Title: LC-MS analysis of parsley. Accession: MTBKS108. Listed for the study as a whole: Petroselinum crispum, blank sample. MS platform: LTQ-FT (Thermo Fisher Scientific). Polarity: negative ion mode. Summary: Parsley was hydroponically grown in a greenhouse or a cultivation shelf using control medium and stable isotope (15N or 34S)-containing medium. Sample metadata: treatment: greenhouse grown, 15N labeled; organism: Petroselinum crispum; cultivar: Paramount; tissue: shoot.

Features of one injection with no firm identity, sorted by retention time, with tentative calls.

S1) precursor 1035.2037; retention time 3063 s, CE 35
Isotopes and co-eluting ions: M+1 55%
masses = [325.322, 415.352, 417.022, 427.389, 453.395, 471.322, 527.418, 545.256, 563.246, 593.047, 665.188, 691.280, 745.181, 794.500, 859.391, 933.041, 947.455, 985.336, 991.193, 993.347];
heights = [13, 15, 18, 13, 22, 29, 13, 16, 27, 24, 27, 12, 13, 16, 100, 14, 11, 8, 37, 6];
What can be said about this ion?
Ion formula probably C48H43O26-. This scan alone may not settle the call. Much of the strong signal is not assigned to this ion.

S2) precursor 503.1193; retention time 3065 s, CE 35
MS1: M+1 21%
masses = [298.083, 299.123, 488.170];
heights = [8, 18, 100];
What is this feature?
Ion formula probably C24H23O12-. This scan alone may not settle the call. Much of the strong signal is not assigned to this ion.

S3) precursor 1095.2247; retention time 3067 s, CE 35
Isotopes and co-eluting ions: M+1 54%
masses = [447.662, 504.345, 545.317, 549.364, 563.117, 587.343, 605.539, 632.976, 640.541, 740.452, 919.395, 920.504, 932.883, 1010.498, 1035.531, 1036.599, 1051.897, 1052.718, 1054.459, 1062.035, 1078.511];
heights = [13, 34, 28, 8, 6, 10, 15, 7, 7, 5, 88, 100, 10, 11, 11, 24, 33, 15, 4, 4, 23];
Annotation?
Ion formula probably C50H47O28-. Much of the strong signal is not assigned to this ion.

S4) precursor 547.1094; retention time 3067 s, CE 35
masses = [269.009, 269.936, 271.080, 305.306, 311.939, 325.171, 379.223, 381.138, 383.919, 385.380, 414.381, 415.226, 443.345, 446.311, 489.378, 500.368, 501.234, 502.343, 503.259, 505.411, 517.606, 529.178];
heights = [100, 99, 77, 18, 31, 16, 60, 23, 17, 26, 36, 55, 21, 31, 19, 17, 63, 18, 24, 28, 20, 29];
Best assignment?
Ion formula probably C25H23O14-. Much of the strong signal is not assigned to this ion.

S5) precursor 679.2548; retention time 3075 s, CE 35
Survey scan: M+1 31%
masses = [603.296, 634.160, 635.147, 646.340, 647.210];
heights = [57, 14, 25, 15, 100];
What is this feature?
Candidate ion formulas, none certain: C36H38F3N4O4S-, score 0.13. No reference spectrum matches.

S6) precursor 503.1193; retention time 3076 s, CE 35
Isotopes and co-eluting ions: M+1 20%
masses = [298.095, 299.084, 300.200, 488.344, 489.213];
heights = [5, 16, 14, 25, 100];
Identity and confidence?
Ion formula probably C24H23O12-. This scan alone may not settle the call. Much of the strong signal is not assigned to this ion.

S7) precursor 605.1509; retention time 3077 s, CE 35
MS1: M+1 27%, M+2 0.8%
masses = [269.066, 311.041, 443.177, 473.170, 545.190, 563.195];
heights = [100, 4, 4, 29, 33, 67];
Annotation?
Ion formula probably C28H29O15-. This scan alone may not settle the call. Much of the strong signal is not assigned to this ion.

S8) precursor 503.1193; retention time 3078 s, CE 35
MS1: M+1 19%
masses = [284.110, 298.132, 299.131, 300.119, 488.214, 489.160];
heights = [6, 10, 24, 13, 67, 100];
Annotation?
Ion formula probably C24H23O12-. This scan alone may not settle the call. Much of the strong signal is not assigned to this ion.

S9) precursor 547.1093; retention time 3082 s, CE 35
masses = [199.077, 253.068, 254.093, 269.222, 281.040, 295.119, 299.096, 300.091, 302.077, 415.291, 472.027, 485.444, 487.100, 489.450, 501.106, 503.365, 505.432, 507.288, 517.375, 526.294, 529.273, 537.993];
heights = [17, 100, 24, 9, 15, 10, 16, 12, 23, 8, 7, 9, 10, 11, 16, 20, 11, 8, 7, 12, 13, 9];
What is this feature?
Ion formula probably C25H23O14-. This scan alone may not settle the call.

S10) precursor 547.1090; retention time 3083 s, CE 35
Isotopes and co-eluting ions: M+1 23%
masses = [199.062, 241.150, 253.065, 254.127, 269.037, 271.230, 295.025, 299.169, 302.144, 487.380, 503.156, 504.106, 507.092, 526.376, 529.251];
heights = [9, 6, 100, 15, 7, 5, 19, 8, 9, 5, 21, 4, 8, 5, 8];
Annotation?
Ion formula probably C25H23O14-. This scan alone may not settle the call. (p = 0.76)

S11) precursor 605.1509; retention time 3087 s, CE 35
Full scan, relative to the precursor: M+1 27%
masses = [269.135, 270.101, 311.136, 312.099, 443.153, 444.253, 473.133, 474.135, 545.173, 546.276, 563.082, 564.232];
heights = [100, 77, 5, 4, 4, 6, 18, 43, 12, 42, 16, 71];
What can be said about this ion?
Ion formula probably C28H29O15-. This scan alone may not settle the call. Much of the strong signal is not assigned to this ion.

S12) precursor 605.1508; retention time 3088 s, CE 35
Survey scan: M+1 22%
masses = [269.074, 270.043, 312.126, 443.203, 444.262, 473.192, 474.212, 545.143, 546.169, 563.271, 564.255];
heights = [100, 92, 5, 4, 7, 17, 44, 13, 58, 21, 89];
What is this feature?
Ion formula C28H29O15-; adduct and structure open. This scan alone may not settle the call. Much of the strong signal is not assigned to this ion.

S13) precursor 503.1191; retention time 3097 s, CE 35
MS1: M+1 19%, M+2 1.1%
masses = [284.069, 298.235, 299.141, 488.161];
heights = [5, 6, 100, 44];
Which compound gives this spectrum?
Ion formula probably C24H23O12-. This scan alone may not settle the call. Much of the strong signal is not assigned to this ion.

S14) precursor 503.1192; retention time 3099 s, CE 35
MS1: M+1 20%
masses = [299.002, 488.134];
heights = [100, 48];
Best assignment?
Ion formula probably C24H23O12-. This scan alone may not settle the call.

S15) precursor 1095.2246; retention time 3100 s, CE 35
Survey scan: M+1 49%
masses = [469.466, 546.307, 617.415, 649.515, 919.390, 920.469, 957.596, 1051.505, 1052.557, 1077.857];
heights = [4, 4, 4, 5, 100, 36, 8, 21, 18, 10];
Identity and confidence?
Ion formula probably C50H47O28-. Much of the strong signal is not assigned to this ion.

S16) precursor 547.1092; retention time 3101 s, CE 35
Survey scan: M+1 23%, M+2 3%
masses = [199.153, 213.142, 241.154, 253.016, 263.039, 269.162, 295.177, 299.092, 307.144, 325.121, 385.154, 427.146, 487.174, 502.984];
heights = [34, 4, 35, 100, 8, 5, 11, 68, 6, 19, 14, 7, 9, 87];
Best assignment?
Ion formula probably C25H23O14-. This scan alone may not settle the call.

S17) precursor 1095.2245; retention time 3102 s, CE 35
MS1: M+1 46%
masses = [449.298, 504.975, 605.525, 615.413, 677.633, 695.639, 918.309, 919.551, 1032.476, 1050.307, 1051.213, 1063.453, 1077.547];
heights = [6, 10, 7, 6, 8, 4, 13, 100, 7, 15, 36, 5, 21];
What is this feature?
Ion formula probably C50H47O28-. Much of the strong signal is not assigned to this ion.

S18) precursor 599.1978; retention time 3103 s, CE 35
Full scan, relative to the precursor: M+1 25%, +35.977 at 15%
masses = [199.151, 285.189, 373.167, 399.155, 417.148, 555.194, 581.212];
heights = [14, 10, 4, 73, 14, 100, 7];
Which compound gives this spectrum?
Ion formula probably C27H35O15-. This scan alone may not settle the call. Much of the strong signal is not assigned to this ion.

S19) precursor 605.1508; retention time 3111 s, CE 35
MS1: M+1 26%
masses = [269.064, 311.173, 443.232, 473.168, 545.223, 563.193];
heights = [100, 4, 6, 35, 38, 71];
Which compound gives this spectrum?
Ion formula probably C28H29O15-. This scan alone may not settle the call. Much of the strong signal is not assigned to this ion.

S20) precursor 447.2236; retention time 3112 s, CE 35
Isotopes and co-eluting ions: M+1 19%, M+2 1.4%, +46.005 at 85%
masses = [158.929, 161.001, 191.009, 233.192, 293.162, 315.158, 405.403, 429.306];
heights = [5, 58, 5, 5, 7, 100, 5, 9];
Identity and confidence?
Ion formula probably C21H35O10-. This ion alone may not settle the call.

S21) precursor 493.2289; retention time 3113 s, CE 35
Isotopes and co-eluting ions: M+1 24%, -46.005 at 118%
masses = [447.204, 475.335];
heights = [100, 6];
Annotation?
Ion formula probably C22H37O12-. This scan alone may not settle the call. Much of the strong signal is not assigned to this ion.

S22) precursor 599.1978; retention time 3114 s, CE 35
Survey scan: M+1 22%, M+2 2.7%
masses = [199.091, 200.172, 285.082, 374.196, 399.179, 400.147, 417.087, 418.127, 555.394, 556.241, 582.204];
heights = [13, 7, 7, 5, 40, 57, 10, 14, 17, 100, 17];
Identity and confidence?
Ion formula probably C27H35O15-. This scan alone may not settle the call. Much of the strong signal is not assigned to this ion.
